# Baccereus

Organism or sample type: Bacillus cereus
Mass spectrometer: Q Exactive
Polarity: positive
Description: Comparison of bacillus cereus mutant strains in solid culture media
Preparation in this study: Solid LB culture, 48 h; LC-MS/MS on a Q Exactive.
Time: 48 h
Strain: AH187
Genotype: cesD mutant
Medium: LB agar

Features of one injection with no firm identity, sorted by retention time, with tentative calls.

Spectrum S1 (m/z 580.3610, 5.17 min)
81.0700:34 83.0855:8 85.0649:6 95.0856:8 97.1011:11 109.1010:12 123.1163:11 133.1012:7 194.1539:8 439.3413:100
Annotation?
Tentative composition C28H55NO9P+.
Peak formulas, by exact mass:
- m/z 81.0700 C6H9+
- m/z 83.0855 C6H11+
- m/z 85.0649 C5H9O+
- m/z 95.0856 C7H11+
- m/z 97.1011 C7H13+
- m/z 109.1010 C8H13+
- m/z 123.1163 C9H15+
- m/z 133.1012 C10H13+
- m/z 194.1539 C12H20NO+
- m/z 439.3413 C26H47O5+

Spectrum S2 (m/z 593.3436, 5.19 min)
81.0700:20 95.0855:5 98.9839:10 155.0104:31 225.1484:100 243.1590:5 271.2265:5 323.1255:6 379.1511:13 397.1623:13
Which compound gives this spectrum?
Fragments with one fitting formula: 95.0855 C7H11+, 81.0700 C6H9+. Formula candidates: C29H54O10P+ 0.16.

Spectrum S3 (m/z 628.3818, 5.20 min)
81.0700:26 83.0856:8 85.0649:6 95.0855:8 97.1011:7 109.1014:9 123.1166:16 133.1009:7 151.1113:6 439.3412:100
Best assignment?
Fragments with one fitting formula: 133.1009 C10H13+, 123.1166 C9H15+, 109.1014 C8H13+, 97.1011 C7H13+, 95.0855 C7H11+, 85.0649 C5H9O+, 83.0856 C6H11+, 81.0700 C6H9+. Formula candidates: C29H59NO11P+ 0.40; C34H55NNaO8+ 0.09.

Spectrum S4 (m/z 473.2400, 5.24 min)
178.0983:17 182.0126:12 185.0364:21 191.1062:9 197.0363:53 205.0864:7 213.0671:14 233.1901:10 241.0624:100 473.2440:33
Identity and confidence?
Formula candidates: C22H38N2O7P+ 0.09.

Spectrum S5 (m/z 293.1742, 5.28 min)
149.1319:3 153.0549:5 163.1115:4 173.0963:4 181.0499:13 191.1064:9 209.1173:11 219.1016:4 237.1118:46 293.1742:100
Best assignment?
C17H25O4+; most likely C17H24O4 as [M+H]+. No structure assigned.
Peak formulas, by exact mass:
- m/z 149.1319 C11H17+
- m/z 153.0549 C8H9O3+
- m/z 163.1115 C11H15O+
- m/z 173.0963 C12H13O+
- m/z 181.0499 C9H9O4+
- m/z 191.1064 C12H15O2+
- m/z 209.1173 C12H17O3+ (C5H8O lost)
- m/z 219.1016 C13H15O3+ (C4H10O lost)
- m/z 237.1118 C13H17O4+ (C4H8 lost)
- m/z 293.1742 C17H25O4+ (precursor)

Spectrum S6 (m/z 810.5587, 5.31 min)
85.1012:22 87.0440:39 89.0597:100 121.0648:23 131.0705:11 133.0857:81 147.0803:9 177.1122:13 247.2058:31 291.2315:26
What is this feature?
Tentatively CCCCCCCCCc1ccc(OCCOCCOCCOCCOCCOCCOCCOCCOCCOCCOCCOCCOCCO)cc1 or a related isomer (C41H76O14, [M+NH4]+).
Structure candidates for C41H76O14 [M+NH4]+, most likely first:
- CCCCCCCCCc1ccc(OCCOCCOCCOCCOCCOCCOCCOCCOCCOCCOCCOCCOCCO)cc1, p=0.23
- CCCCCCC(C)(C)c1ccc(OCCOCCOCCOCCOCCOCCOCCOCCOCCOCCOCCOCCOCCO)cc1, p=0.05
- CCC(C)CCC(CC)c1ccc(OCCOCCOCCOCCOCCOCCOCCOCCOCCOCCOCCOCCOCCO)cc1, p=0.05
- CCCCCC(C)(CC)c1ccc(OCCOCCOCCOCCOCCOCCOCCOCCOCCOCCOCCOCCOCCO)cc1, p=0.03
- none of these, p=0.64
Peak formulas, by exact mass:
- m/z 85.1012 C6H13+
- m/z 87.0440 C4H7O2+
- m/z 89.0597 C4H9O2+
- m/z 121.0648 C8H9O+
- m/z 131.0705 C6H11O3+
- m/z 133.0857 C6H13O3+
- m/z 147.0803 C10H11O+
- m/z 177.1122 C8H17O4+
- m/z 247.2058 C17H27O+
- m/z 291.2315 C19H31O2+

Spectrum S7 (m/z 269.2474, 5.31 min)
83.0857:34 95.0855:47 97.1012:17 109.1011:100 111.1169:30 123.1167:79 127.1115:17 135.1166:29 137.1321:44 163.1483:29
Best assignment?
C17H33O2+; most likely C17H32O2 as [M+H]+. No structure assigned.
Peak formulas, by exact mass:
- m/z 83.0857 C6H11+
- m/z 95.0855 C7H11+
- m/z 97.1012 C7H13+
- m/z 109.1011 C8H13+
- m/z 111.1169 C8H15+
- m/z 123.1167 C9H15+
- m/z 127.1115 C8H15O+
- m/z 135.1166 C10H15+
- m/z 137.1321 C10H17+

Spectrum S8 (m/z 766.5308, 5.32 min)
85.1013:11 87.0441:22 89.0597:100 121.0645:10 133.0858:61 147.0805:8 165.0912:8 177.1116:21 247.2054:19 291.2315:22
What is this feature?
Tentatively CCCCCCCCCc1ccc(OCCOCCOCCOCCOCCOCCOCCOCCOCCOCCOCCOCCO)cc1 or a related isomer (C39H72O13, [M+NH4]+).
Structure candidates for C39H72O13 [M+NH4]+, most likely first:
- CCCCCCCCCc1ccc(OCCOCCOCCOCCOCCOCCOCCOCCOCCOCCOCCOCCO)cc1, p=0.33
- CCCCCCC(C)(C)c1ccc(OCCOCCOCCOCCOCCOCCOCCOCCOCCOCCOCCOCCO)cc1, p=0.04
- none of these, p=0.63
Peak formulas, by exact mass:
- m/z 85.1013 C6H13+
- m/z 87.0441 C4H7O2+
- m/z 89.0597 C4H9O2+
- m/z 121.0645 C8H9O+
- m/z 133.0858 C6H13O3+
- m/z 147.0805 C10H11O+
- m/z 165.0912 C10H13O2+
- m/z 177.1116 C8H17O4+
- m/z 247.2054 C17H27O+
- m/z 291.2315 C19H31O2+

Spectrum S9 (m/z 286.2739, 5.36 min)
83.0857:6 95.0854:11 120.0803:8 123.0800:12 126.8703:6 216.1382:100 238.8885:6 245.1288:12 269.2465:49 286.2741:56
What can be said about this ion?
Composition C17H36NO2+; not identified further.

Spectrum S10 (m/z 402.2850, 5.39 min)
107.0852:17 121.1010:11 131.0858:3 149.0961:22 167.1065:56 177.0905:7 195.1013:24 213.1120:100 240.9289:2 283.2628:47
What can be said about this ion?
Tentative composition C21H40NO6+.
Peak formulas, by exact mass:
- m/z 107.0852 C8H11+
- m/z 121.1010 C9H13+
- m/z 149.0961 C10H13O+
- m/z 167.1065 C10H15O2+
- m/z 177.0905 C11H13O2+
- m/z 195.1013 C11H15O3+
- m/z 213.1120 C11H17O4+
- m/z 283.2628 C18H35O2+

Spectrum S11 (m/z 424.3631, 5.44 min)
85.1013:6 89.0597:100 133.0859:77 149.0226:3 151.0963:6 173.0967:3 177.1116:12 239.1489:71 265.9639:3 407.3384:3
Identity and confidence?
Likely Laureth-5, CCCCCCCCCCCCOCCOCCOCCOCCOCCO or a close isomer (C22H46O6, [M+NH4]+). Likely class: Organooxygen compounds.
Structure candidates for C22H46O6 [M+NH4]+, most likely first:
- Laureth-5, CCCCCCCCCCCCOCCOCCOCCOCCOCCO, p=0.80
- none of these, p=0.20
Peak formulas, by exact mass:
- m/z 85.1013 C6H13+
- m/z 151.0963 C6H15O4+
- m/z 239.1489 C10H23O6+

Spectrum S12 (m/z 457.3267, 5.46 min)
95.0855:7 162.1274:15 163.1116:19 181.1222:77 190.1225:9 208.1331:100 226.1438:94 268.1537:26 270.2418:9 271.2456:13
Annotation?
Tentative composition C24H45N2O6+.
Peak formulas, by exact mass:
- m/z 95.0855 C7H11+
- m/z 162.1274 C11H16N+
- m/z 163.1116 C11H15O+
- m/z 181.1222 C11H17O2+
- m/z 190.1225 C12H16NO+
- m/z 208.1331 C12H18NO2+
- m/z 226.1438 C12H20NO3+
- m/z 268.1537 C14H22NO4+
- m/z 270.2418 C16H32NO2+

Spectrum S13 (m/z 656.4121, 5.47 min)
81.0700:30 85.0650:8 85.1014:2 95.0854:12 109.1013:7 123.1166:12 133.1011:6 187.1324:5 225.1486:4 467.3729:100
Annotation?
Tentative composition C31H63NO11P+.
Peak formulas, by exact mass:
- m/z 81.0700 C6H9+
- m/z 85.0650 C5H9O+
- m/z 95.0854 C7H11+
- m/z 109.1013 C8H13+
- m/z 123.1166 C9H15+
- m/z 133.1011 C10H13+
- m/z 187.1324 C10H19O3+
- m/z 225.1486 C13H21O3+
- m/z 467.3729 C28H51O5+

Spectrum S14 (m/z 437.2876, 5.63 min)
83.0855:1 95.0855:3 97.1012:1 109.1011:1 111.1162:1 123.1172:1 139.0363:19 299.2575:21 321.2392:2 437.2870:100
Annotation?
Fragments with one fitting formula: 95.0855 C7H11+. Formula candidates: C23H42NaO6+ 0.27.

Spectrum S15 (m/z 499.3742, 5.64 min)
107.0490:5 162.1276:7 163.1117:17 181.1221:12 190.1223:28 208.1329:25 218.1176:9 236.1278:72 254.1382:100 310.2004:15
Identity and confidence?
Tentative composition C27H51N2O6+.
Peak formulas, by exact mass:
- m/z 107.0490 C7H7O+
- m/z 162.1276 C11H16N+
- m/z 163.1117 C11H15O+
- m/z 181.1221 C11H17O2+
- m/z 190.1223 C12H16NO+
- m/z 208.1329 C12H18NO2+
- m/z 218.1176 C13H16NO2+
- m/z 236.1278 C13H18NO3+
- m/z 254.1382 C13H20NO4+
- m/z 310.2004 C17H28NO4+

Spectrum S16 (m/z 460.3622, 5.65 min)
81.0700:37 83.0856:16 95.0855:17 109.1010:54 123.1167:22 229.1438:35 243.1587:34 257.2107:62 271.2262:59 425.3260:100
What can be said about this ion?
Tentative composition C25H50NO6+.
Peak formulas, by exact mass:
- m/z 81.0700 C6H9+
- m/z 83.0856 C6H11+
- m/z 95.0855 C7H11+
- m/z 109.1010 C8H13+
- m/z 123.1167 C9H15+
- m/z 229.1438 C12H21O4+
- m/z 243.1587 C13H23O4+
- m/z 257.2107 C15H29O3+
- m/z 271.2262 C16H31O3+
- m/z 425.3260 C25H45O5+ (H2O + NH3 lost)

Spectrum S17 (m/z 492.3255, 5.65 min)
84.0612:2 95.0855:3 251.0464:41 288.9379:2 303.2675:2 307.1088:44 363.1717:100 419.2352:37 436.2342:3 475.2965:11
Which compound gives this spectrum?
[M+NH4]+ of C28H43O4P; best candidate, uncertain: bis(2,4-ditert-butylphenyl) hydrogen phosphate, CC(C)(C)c1ccc(OP(=O)(O)Oc2ccc(C(C)(C)C)cc2C(C)(C)C)c(C(C)(C)C)c1. Likely class: Organic phosphoric acids and derivatives.
Structure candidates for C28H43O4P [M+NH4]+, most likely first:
- bis(2,4-ditert-butylphenyl) hydrogen phosphate, CC(C)(C)c1ccc(OP(=O)(O)Oc2ccc(C(C)(C)C)cc2C(C)(C)C)c(C(C)(C)C)c1, p=0.63
- bis(2,6-ditert-butylphenyl) hydrogen phosphate, CC(C)(C)c1cccc(C(C)(C)C)c1OP(=O)(O)Oc1c(C(C)(C)C)cccc1C(C)(C)C, p=0.04
- bis(3,5-ditert-butylphenyl) hydrogen phosphate, CC(C)(C)c1cc(OP(=O)(O)Oc2cc(C(C)(C)C)cc(C(C)(C)C)c2)cc(C(C)(C)C)c1, p=0.03
- none of these, p=0.30
Peak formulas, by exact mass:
- m/z 251.0464 C12H12O4P+
- m/z 307.1088 C16H20O4P+
- m/z 363.1717 C20H28O4P+
- m/z 419.2352 C24H36O4P+ (C4H11N lost)
- m/z 475.2965 C28H44O4P+ (NH3 lost)

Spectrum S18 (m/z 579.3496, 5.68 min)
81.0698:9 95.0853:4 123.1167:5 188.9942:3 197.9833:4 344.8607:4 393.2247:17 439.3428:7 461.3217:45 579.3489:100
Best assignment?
Fragments with one fitting formula: 123.1167 C9H15+, 95.0853 C7H11+, 81.0698 C6H9+. Formula candidates: C30H52NaO9+ 0.21.

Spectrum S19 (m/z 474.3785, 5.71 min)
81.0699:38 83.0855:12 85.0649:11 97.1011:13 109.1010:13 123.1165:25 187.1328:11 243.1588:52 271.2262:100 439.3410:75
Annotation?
Tentative composition C26H52NO6+.
Peak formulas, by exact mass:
- m/z 81.0699 C6H9+
- m/z 83.0855 C6H11+
- m/z 85.0649 C5H9O+
- m/z 97.1011 C7H13+
- m/z 109.1010 C8H13+
- m/z 123.1165 C9H15+
- m/z 187.1328 C10H19O3+
- m/z 243.1588 C13H23O4+
- m/z 271.2262 C16H31O3+
- m/z 439.3410 C26H47O5+ (H2O + NH3 lost)

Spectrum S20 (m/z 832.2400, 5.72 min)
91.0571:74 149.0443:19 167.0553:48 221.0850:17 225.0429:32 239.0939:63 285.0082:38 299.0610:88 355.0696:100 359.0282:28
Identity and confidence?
Likely siloxane background ion.

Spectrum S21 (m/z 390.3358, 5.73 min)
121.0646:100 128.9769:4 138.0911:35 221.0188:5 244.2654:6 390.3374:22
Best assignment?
C25H44NO2+; most likely C25H43NO2 as [M+H]+. No structure assigned.
Peak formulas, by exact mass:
- m/z 121.0646 C8H9O+
- m/z 138.0911 C8H12NO+
- m/z 390.3374 C25H44NO2+ (precursor)

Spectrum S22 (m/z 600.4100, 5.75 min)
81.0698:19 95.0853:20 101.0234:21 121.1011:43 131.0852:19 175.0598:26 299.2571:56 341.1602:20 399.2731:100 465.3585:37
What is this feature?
Formula candidates: C32H58NO9+ 0.54. The first would be C32H54O9 as [M+NH4]+. Under C32H58NO9+: assigned ions: 465.3585 C28H49O5+, 399.2731 C22H39O6+, 341.1602 C17H25O7+, 299.2571 C18H35O3+, 175.0598 C7H11O5+, 131.0852 C10H11+, 121.1011 C9H13+, 101.0234 C4H5O3+, 95.0853 C7H11+, 81.0698 C6H9+.

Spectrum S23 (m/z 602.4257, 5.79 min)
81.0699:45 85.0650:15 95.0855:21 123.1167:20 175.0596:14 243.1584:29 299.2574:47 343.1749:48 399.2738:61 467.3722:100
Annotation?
Tentative composition C32H60NO9+.
Peak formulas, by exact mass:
- m/z 81.0699 C6H9+
- m/z 85.0650 C5H9O+
- m/z 95.0855 C7H11+
- m/z 123.1167 C9H15+
- m/z 175.0596 C7H11O5+
- m/z 243.1584 C13H23O4+
- m/z 299.2574 C18H35O3+
- m/z 343.1749 C17H27O7+
- m/z 399.2738 C22H39O6+
- m/z 467.3722 C28H51O5+

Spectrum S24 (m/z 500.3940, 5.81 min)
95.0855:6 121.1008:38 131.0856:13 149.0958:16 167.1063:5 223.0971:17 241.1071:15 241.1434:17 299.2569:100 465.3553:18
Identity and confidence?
Tentative composition C28H54NO6+.
Peak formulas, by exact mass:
- m/z 95.0855 C7H11+
- m/z 121.1008 C9H13+
- m/z 131.0856 C10H11+
- m/z 149.0958 C10H13O+
- m/z 167.1063 C10H15O2+
- m/z 223.0971 C12H15O4+
- m/z 241.1071 C12H17O5+
- m/z 241.1434 C13H21O4+
- m/z 299.2569 C18H35O3+
- m/z 465.3553 C28H49O5+ (H2O + NH3 lost)

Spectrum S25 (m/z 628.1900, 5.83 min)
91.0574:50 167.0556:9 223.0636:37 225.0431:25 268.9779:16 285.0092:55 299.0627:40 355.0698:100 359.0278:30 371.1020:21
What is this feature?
Likely siloxane background ion.

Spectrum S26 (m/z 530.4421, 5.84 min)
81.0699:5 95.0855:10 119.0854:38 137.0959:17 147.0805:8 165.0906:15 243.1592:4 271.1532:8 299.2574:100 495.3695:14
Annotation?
Formula candidates: C30H60NO6+ 0.87. Under C30H60NO6+: fragments: 299.2574 C18H35O3+, 271.1532 C14H23O5+, 243.1592 C13H23O4+, 165.0906 C10H13O2+, 147.0805 C10H11O+, 137.0959 C9H13O+, 119.0854 C9H11+, 95.0855 C7H11+, 81.0699 C6H9+.

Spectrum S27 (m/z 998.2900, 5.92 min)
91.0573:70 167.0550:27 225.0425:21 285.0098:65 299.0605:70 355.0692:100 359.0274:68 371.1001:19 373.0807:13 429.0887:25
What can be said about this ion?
Likely siloxane background ion.

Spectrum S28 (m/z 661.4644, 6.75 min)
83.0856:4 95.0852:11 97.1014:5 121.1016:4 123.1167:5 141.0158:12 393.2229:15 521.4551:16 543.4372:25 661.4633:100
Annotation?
Tentative composition C37H66NaO8+.
Peak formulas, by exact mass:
- m/z 83.0856 C6H11+
- m/z 95.0852 C7H11+
- m/z 97.1014 C7H13+
- m/z 121.1016 C9H13+
- m/z 123.1167 C9H15+
- m/z 141.0158 C4H6NaO4+
- m/z 393.2229 C20H34NaO6+
- m/z 661.4633 C37H66NaO8+ (precursor)

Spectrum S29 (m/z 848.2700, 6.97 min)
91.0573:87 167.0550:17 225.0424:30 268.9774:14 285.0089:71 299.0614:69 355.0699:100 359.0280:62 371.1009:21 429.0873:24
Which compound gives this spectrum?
Likely siloxane background ion.

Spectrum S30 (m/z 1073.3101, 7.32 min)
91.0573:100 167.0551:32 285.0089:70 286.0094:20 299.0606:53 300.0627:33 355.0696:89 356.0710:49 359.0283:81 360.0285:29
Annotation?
Likely siloxane background ion.
